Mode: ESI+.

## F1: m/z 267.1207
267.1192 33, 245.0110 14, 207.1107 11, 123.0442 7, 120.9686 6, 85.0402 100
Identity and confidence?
Low-mass fragments fit 85.0402 C3H5N2O+. Observed at 124 s.

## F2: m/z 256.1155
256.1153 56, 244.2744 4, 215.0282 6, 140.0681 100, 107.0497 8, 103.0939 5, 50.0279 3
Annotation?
Best ion formula, uncertain: C10H19NNaO5+. A better scan would help confirm this. Observed at 93 s.
Fragment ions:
  256.1153 C10H19NNaO5+ precursor
  140.0681 C5H11NNaO2+ loss of C5H8O3
  107.0497 C7H7O+ loss of C3H12NNaO4

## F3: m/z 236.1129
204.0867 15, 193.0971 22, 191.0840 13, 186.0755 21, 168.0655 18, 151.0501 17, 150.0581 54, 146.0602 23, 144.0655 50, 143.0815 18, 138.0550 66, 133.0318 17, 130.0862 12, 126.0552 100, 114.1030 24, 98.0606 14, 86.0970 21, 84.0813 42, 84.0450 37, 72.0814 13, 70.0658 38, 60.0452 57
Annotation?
[M+H]+ of C9H17NO6; a weak lead is Methyl 2-acetamido-2-deoxy-glucopyranoside, COC1OC(CO)C(O)C(O)C1NC(C)=O or something close to it. Observed at 22 s.
Chance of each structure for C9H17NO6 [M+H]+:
  Methyl 2-acetamido-2-deoxy-glucopyranoside, COC1OC(CO)C(O)C(O)C1NC(C)=O (20%)
  COC1C(O)C(CO)OC(O)C1NC(C)=O (3%)
  none of these (77%)
Fragment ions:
  204.0867 C8H14NO5+ loss of CH4O
  186.0755 C8H12NO4+ loss of CH6O2
  168.0655 C8H10NO3+ loss of CH8O3
  146.0602 C9H8NO+ loss of H10O5
  144.0655 C6H10NO3+ loss of C3H8O3
  138.0550 C7H8NO2+ loss of C2H10O4
  130.0862 C6H12NO2+ loss of C3H6O4
  126.0552 C6H8NO2+ loss of C3H10O4
  98.0606 C5H8NO+ loss of C4H10O5
  86.0970 C5H12N+ loss of C4H6O6
  84.0813 C5H10N+ loss of C4H8O6
  84.0450 C4H6NO+ loss of C5H12O5
  72.0814 C4H10N+ loss of C5H8O6
  70.0658 C4H8N+ loss of C5H10O6
  60.0452 C2H6NO+ loss of C7H12O5

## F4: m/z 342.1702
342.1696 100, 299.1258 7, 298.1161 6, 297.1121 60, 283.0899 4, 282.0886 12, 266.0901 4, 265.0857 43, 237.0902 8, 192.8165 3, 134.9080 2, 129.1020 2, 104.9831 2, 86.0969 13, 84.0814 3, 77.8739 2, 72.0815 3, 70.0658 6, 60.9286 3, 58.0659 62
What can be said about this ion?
Composition C20H24NO4+; not identified further. Class: Aporphines. Observed at 154 s.
Chance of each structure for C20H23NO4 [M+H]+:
  Magnoflorine, COc1cc2c3c(c1[O-])-c1c(ccc(OC)c1O)CC3[N+](C)(C)CC2 (30%)
  none of these (70%)
Fragment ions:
  342.1696 C20H24NO4+ precursor
  297.1121 C18H17O4+ loss of C2H7N
  282.0886 C17H14O4+•
  265.0857 C17H13O3+ loss of C3H11NO
  86.0969 C5H12N+
  84.0814 C5H10N+
  72.0815 C4H10N+
  70.0658 C4H8N+
  58.0659 C3H8N+

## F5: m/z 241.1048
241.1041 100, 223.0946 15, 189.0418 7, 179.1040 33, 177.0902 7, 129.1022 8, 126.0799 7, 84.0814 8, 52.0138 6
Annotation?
Mass differences fit H2O to 223.0946, CH2O2 + H2O to 177.0902. Low-mass fragments fit 129.1022 C6H13N2O+, 84.0814 C5H10N+. Often a marker: 84.0814 (lysine or pipecolate immonium); isomers are possible. Candidate ion formulas, none certain: C8H13N6O3+, score 0.33. Observed at 150 s.

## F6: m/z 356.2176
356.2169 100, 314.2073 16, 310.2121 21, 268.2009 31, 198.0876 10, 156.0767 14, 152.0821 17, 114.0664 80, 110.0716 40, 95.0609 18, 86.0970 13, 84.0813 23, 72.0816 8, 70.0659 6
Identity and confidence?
Likely N(alpha)-acetyl-N(tele)-(1,4-dihydroxynonan-3-yl)-histidine, CCCCCC(O)C(CCO)n1cnc(CC(NC(C)=O)C(=O)O)c1 (C17H29N3O5, [M+H]+). Observed at 140 s.
Chance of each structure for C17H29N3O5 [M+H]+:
  N(alpha)-acetyl-N(tele)-(1,4-dihydroxynonan-3-yl)-histidine, CCCCCC(O)C(CCO)n1cnc(CC(NC(C)=O)C(=O)O)c1 (75%)
  none of these (25%)
Fragment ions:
  356.2169 C17H30N3O5+ precursor
  314.2073 C15H28N3O4+ loss of C2H2O
  310.2121 C16H28N3O3+ loss of CH2O2
  198.0876 C8H12N3O3+ loss of C9H18O2
  156.0767 C6H10N3O2+
  152.0821 C7H10N3O+
  114.0664 C4H8N3O+
  110.0716 C5H8N3+ histidine immonium
  95.0609 C5H7N2+
  86.0970 C5H12N+
  84.0813 C5H10N+
  72.0816 C4H10N+
  70.0659 C4H8N+

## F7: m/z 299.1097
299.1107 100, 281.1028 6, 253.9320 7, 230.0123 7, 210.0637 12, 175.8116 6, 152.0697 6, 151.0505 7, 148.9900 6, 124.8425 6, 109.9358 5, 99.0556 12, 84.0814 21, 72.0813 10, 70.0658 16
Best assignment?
Candidate ion formulas, none certain: C10H15N6O5+, score 0.85. The first would be C10H14N6O5 as [M+H]+. If C10H15N6O5+: fragments: 151.0505 C7H7N2O2+, 99.0556 C4H7N2O+, 84.0814 C5H10N+, 72.0813 C4H10N+, 70.0658 C4H8N+. Observed at 35 s.

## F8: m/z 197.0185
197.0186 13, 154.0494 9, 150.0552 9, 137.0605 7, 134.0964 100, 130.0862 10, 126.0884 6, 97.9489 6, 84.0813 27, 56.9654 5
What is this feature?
Unknown. Observed at 84 s.

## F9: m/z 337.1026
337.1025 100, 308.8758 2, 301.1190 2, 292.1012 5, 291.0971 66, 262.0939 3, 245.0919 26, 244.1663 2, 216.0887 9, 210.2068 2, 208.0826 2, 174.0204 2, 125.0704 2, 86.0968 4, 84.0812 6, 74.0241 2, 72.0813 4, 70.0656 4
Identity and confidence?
Best ion formula, uncertain: C15H17N2O7+. Observed at 30 s.
Fragment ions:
  337.1025 C15H17N2O7+ precursor
  291.0971 C14H15N2O5+ loss of CH2O2
  245.0919 C13H13N2O3+ loss of C2H4O4
  216.0887 C12H12N2O2+•
  86.0968 C5H12N+
  84.0812 C5H10N+
  72.0813 C4H10N+
  70.0656 C4H8N+

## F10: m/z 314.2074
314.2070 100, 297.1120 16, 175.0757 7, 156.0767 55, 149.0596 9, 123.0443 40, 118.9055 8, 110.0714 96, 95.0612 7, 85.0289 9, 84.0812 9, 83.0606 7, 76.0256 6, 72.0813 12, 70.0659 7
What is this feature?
Best ion formula, uncertain: C15H28N3O4+. This ion alone may not settle the call. Observed at 42 s.
Fragment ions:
  314.2070 C15H28N3O4+ precursor
  156.0767 C6H10N3O2+ loss of C9H18O2
  149.0596 C9H9O2+ loss of C6H19N3O2
  123.0443 C7H7O2+ loss of C8H21N3O2
  110.0714 C5H8N3+
  95.0612 C5H7N2+
  85.0289 C4H5O2+
  84.0812 C5H10N+
  83.0606 C4H7N2+
  72.0813 C4H10N+
  70.0659 C4H8N+

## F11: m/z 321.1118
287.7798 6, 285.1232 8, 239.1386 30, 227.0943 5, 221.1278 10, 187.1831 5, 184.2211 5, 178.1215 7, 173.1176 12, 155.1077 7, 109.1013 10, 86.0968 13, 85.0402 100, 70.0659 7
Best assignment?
Low-mass fragments fit 173.1176 C9H17O3+, 109.1013 C8H13+, 86.0968 C5H12N+, 85.0402 C3H5N2O+. Candidate ion formulas, none certain: C12H21N2O6S+, score 0.11. Observed at 137 s.

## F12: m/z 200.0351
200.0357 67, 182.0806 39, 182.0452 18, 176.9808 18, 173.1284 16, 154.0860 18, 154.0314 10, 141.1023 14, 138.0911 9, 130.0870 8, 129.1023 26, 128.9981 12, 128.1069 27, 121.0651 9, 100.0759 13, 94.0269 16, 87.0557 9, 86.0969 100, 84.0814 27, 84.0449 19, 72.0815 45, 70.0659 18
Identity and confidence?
Low-mass fragments fit 121.0651 C8H9O+. Observed at 31 s.

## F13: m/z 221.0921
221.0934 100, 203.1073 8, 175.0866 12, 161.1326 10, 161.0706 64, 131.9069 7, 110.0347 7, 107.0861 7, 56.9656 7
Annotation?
Best ion formula, uncertain: C11H13N2O3+. Observed at 156 s.
Chance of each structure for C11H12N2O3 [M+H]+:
  3-(6-methoxy-1H-benzimidazol-2-yl)propanoic acid, COc1ccc2nc(CCC(=O)O)[nH]c2c1 (13%)
  none of these (87%)
Fragment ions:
  221.0934 C11H13N2O3+ precursor
  175.0866 C10H11N2O+ loss of CH2O2
  161.0706 C9H9N2O+ loss of C2H4O2
  107.0861 C8H11+ loss of C3H2N2O3

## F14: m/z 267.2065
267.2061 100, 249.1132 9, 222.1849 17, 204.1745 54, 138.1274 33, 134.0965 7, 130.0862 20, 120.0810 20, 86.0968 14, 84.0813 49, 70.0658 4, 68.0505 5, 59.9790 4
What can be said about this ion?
Tentatively 2-amino-6-(2-pentylpyrrol-1-yl)hexanoic acid, CCCCCc1cccn1CCCCC(N)C(=O)O (C15H26N2O2, [M+H]+). Class: Carboxylic acids and derivatives. Observed at 140 s.
Chance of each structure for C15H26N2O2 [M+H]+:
  2-amino-6-(2-pentylpyrrol-1-yl)hexanoic acid, CCCCCc1cccn1CCCCC(N)C(=O)O (62%)
  CCCC=CCC=CC=NCCCCC(N)C(=O)O (in silico) (3%)
  none of these (35%)
Fragment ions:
  267.2061 C15H27N2O2+ precursor
  222.1849 C14H24NO+ loss of CH3NO
  204.1745 C14H22N+ loss of CH5NO2
  138.1274 C9H16N+ loss of C6H11NO2
  134.0965 C9H12N+ loss of C6H15NO2
  130.0862 C6H12NO2+ loss of C9H15N
  120.0810 C8H10N+ loss of C7H17NO2
  86.0968 C5H12N+ loss of C10H15NO2
  84.0813 C5H10N+ loss of C10H17NO2
  70.0658 C4H8N+ loss of C11H19NO2
  68.0505 C4H6N+ loss of C11H21NO2

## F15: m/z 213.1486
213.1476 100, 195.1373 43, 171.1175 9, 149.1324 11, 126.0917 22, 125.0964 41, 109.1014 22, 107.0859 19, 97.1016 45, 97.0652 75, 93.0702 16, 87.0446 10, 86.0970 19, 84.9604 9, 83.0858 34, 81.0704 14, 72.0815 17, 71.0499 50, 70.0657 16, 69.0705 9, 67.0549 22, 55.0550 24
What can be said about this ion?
Mass differences fit H2O to 195.1373, CH2O2 + H2O to 149.1324. Low-mass fragments fit 149.1324 C11H17+, 125.0964 C8H13O+, 109.1014 C8H13+, 107.0859 C8H11+, 97.1016 C7H13+, 97.0652 C6H9O+, 93.0702 C7H9+, 87.0446 C4H7O2+, 83.0858 C6H11+, 81.0704 C6H9+, 69.0705 C5H9+. Observed at 164 s.

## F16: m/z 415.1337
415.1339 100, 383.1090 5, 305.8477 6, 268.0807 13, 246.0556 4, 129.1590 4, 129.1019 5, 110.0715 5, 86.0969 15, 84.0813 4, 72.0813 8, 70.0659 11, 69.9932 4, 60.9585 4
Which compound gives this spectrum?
Tentatively COC(=O)NC(C(=O)OC)C(O)Cc1c(C)nc2n(C)c3nc[nH]c3c(=O)n12 (C16H20N6O6, [M+Na]+). This ion alone may not settle the call. Observed at 146 s.
Fragment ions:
  415.1339 C16H20N6NaO6+ precursor
  383.1090 C15H16N6NaO5+ loss of CH4O
  268.0807 C11H11N5NaO2+ loss of C5H9NO4
  129.1019 C6H13N2O+
  110.0715 C5H8N3+
  86.0969 C5H12N+
  84.0813 C5H10N+
  72.0813 C4H10N+
  70.0659 C4H8N+
  69.9932 C2NO2+

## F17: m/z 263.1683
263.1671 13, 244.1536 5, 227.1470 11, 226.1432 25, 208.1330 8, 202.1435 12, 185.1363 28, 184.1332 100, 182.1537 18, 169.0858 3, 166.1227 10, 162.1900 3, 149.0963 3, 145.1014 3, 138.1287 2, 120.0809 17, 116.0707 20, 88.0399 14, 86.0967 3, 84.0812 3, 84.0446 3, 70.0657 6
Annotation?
Likely formula C12H23NO5 ([M+H]+, ion C12H24NO5+). The selected precursor is its M+1 isotope peak. Observed at 129 s.

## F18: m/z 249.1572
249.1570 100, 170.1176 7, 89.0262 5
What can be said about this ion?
Likely formula C12H22N2O2 ([M+Na]+, ion C12H22N2NaO2+). This ion alone may not settle the call. Observed at 51 s.
Fragment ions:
  249.1570 C12H22N2NaO2+ precursor
  170.1176 C9H16NO2+ loss of C3H6NNa

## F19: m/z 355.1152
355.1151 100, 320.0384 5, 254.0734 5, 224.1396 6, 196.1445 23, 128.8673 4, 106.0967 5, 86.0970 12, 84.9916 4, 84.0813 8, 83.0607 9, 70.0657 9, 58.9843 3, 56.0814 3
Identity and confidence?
Low-mass fragments fit 86.0970 C5H12N+, 84.0813 C5H10N+, 83.0607 C4H7N2+, 70.0657 C4H8N+. Often a marker: 86.0970 (leucine or isoleucine immonium), 84.0813 (lysine or pipecolate immonium), 70.0657 (proline immonium); isomers are possible. Observed at 160 s.

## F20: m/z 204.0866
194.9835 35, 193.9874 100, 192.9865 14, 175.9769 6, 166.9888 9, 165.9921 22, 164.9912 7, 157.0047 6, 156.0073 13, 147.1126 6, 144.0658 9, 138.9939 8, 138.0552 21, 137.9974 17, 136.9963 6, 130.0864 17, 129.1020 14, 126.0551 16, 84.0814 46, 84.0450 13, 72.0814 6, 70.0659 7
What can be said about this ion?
Best ion formula, uncertain: C8H14NO5+. Much of the strong signal is not assigned to this ion. Observed at 14 s.

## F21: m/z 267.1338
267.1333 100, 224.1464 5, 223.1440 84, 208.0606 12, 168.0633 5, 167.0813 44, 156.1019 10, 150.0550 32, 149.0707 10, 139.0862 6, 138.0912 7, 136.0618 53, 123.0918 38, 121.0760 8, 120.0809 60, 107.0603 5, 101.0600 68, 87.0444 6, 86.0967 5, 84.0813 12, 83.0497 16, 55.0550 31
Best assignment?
Best ion formula, uncertain: C13H19N2O4+. A better scan would help confirm this. Observed at 27 s.
Fragment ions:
  267.1333 C13H19N2O4+ precursor
  223.1440 C12H19N2O2+ loss of CO2
  208.0606 C10H10NO4+ loss of C3H9N
  167.0813 C8H11N2O2+ loss of C5H8O2
  156.1019 C8H14NO2+ loss of C5H5NO2
  150.0550 C8H8NO2+ loss of C5H11NO2
  149.0707 C8H9N2O+ loss of C5H10O3
  139.0862 C7H11N2O+ loss of C6H8O3
  138.0912 C8H12NO+ loss of C5H7NO3
  123.0918 C7H11N2+ loss of C6H8O4
  121.0760 C7H9N2+ loss of C6H10O4
  120.0809 C8H10N+ loss of C5H9NO4
  107.0603 C6H7N2+ loss of C7H12O4
  101.0600 C5H9O2+ loss of C8H10N2O2
  87.0444 C4H7O2+ loss of C9H12N2O2
  86.0967 C5H12N+ loss of C8H7NO4
  84.0813 C5H10N+ loss of C8H9NO4
  83.0497 C5H7O+ loss of C8H12N2O3
  55.0550 C4H7+

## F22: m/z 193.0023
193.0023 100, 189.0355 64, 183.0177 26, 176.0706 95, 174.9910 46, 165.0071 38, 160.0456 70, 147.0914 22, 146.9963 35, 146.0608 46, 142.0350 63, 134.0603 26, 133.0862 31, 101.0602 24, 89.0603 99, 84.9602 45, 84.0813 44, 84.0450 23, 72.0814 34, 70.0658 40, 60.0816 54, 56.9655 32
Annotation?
Likely calcium adduct ion: CaC4H9O6+. A better scan would help confirm this. Observed at 21 s.

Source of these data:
Source: Rattus norvegicus
Mass spectrometer: Q Exactive
Strain: Sprague Dawley
Extract: methanol-water methanol-water (1:1)
Time: time point 2
Latitude and longitude as deposited: 42.06 N, 87.67 W
Method: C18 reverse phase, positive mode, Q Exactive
Treatment: control diet
Material: feces
Study: ONR Primary - Stool and Plasma
